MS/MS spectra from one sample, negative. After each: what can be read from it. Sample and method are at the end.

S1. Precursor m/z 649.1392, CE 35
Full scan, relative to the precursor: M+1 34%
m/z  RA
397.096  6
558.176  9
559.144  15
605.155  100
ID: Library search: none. No confident formula. tR 4420 s.

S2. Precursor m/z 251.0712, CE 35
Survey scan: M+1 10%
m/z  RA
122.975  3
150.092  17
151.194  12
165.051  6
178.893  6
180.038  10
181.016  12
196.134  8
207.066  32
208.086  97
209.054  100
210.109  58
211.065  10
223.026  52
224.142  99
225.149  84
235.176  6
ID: Best ion formula, uncertain: C16H11O3-. This scan alone may not settle the call. Some main peaks are unassigned, so the spectrum may be mixed. tR 4417 s.

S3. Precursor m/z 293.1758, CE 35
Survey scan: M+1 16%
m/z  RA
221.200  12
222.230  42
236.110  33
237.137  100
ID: Best ion formula, uncertain: C17H25O4-. Some main peaks are unassigned, so the spectrum may be mixed. tR 4435 s.

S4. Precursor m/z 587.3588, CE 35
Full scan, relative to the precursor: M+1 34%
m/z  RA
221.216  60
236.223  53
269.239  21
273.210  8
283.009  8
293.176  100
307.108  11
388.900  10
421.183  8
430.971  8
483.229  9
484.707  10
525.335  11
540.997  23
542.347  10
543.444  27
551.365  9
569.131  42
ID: Best ion formula, uncertain: C34H51O8-. Some main peaks are unassigned, so the spectrum may be mixed. tR 4441 s.

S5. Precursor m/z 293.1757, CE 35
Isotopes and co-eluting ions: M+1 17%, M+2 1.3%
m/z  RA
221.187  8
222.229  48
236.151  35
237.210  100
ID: Best ion formula, uncertain: C17H25O4-. Some main peaks are unassigned, so the spectrum may be mixed. tR 4438 s.

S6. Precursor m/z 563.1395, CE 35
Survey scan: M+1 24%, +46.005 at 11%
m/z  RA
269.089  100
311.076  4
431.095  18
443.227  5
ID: Best ion formula, uncertain: C26H27O14-. This scan alone may not settle the call. tR 4428 s.

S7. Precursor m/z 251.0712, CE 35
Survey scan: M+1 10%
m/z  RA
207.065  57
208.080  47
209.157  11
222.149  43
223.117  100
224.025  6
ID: Best ion formula, uncertain: C16H11O3-. This scan alone may not settle the call. tR 4420 s.

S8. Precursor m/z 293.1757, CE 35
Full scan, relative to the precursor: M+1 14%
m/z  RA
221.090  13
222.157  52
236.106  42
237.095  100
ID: Best ion formula, uncertain: C17H25O4-. Some main peaks are unassigned, so the spectrum may be mixed. tR 4440 s.

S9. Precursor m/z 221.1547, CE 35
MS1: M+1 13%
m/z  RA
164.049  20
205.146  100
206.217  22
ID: Best ion formula, uncertain: C14H21O2-. This scan alone may not settle the call. Some main peaks are unassigned, so the spectrum may be mixed. tR 4436 s.

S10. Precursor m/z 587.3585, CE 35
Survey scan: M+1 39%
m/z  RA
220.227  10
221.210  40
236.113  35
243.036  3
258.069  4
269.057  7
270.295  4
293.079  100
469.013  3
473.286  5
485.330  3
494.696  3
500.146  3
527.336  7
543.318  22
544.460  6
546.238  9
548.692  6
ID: Best ion formula, uncertain: C34H51O8-. This scan alone may not settle the call. tR 4445 s.

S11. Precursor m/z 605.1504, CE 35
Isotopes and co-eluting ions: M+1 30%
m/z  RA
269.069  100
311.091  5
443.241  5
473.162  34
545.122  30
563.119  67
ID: Best ion formula, uncertain: C28H29O15-. This scan alone may not settle the call. Some main peaks are unassigned, so the spectrum may be mixed. tR 4447 s.

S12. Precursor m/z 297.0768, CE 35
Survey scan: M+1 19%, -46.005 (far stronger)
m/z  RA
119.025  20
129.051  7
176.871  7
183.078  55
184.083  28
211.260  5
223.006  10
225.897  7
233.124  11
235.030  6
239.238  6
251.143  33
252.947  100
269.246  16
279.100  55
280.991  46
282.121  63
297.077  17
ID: Best ion formula, uncertain: C17H13O5-. This scan alone may not settle the call. Some main peaks are unassigned, so the spectrum may be mixed. tR 4416 s.

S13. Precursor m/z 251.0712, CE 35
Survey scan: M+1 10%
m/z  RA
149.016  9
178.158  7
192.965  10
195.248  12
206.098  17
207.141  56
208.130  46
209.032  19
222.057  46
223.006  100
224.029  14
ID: Best ion formula, uncertain: C16H11O3-. This scan alone may not settle the call. tR 4416 s.

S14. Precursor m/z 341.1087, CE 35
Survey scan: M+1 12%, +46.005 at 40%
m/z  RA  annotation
101.095  4
113.017  11
119.003  11
130.846  7
143.063  11
160.980  14
179.021  100  C5H7O7-
184.050  4
279.071  8  C10H15O9- (C2H6O2 lost)
296.722  4
322.346  4
323.224  23
325.229  8
ID: Best ion formula, uncertain: C12H21O11-. Confidence 0.64. tR 4443 s.

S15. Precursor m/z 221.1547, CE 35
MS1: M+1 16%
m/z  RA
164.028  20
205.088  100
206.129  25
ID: Best ion formula, uncertain: C14H21O2-. This scan alone may not settle the call. Some main peaks are unassigned, so the spectrum may be mixed. tR 4437 s.

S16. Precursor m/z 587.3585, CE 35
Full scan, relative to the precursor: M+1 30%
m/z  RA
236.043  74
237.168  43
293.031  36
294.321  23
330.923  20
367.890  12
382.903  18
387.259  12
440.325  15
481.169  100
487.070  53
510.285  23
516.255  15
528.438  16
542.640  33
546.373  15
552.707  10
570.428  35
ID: Best ion formula, uncertain: C34H51O8-. This scan alone may not settle the call. Some main peaks are unassigned, so the spectrum may be mixed. tR 4448 s.

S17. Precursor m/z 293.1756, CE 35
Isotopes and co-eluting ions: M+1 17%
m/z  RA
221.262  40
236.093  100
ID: Best ion formula, uncertain: C17H25O4-. Some main peaks are unassigned, so the spectrum may be mixed. tR 4430 s.

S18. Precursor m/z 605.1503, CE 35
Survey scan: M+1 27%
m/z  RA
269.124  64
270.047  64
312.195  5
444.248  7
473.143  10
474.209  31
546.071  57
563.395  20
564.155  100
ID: Best ion formula, uncertain: C28H29O15-. Some main peaks are unassigned, so the spectrum may be mixed. tR 4425 s.

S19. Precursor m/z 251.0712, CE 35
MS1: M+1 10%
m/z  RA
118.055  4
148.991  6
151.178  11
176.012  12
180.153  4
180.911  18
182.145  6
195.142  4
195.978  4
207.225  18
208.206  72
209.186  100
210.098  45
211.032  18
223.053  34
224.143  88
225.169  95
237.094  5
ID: Best ion formula, uncertain: C16H11O3-. This scan alone may not settle the call. Some main peaks are unassigned, so the spectrum may be mixed. tR 4419 s.

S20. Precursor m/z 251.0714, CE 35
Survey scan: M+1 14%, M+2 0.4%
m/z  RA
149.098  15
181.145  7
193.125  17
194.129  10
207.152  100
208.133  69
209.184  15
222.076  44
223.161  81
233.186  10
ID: Best ion formula, uncertain: C16H11O3-. This scan alone may not settle the call. tR 4444 s.

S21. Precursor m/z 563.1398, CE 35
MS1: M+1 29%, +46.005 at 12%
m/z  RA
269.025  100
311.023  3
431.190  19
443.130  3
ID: Best ion formula, uncertain: C26H27O14-. Confidence 0.74. tR 4429 s.

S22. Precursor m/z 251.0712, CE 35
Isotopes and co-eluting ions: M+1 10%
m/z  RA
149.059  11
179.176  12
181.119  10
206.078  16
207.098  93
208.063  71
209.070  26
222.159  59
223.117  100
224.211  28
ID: Best ion formula, uncertain: C16H11O3-. This scan alone may not settle the call. tR 4427 s.

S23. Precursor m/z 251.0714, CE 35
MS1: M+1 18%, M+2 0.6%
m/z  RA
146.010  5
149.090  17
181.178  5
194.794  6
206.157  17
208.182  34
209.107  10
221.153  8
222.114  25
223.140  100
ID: Best ion formula, uncertain: C16H11O3-. This scan alone may not settle the call. tR 4447 s.

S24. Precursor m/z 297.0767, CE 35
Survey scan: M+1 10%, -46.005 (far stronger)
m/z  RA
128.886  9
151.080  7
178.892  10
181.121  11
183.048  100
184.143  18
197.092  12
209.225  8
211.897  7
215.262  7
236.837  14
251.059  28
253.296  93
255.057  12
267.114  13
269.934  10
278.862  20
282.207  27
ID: Best ion formula, uncertain: C17H13O5-. This scan alone may not settle the call. Some main peaks are unassigned, so the spectrum may be mixed. tR 4414 s.

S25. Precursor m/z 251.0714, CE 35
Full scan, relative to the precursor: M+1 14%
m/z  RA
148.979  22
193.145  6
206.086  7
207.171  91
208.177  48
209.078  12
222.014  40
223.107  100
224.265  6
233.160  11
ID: Best ion formula, uncertain: C16H11O3-. This scan alone may not settle the call. tR 4442 s.

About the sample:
Listed for the study as a whole: Petroselinum crispum, blank sample
MS platform: LTQ-FT (Thermo Fisher Scientific)
Sample metadata: organism: Petroselinum crispum; tissue: shoot; treatment: greenhouse grown, 15N labeled; cultivar: Paramount
Study: LC-MS analysis of parsley
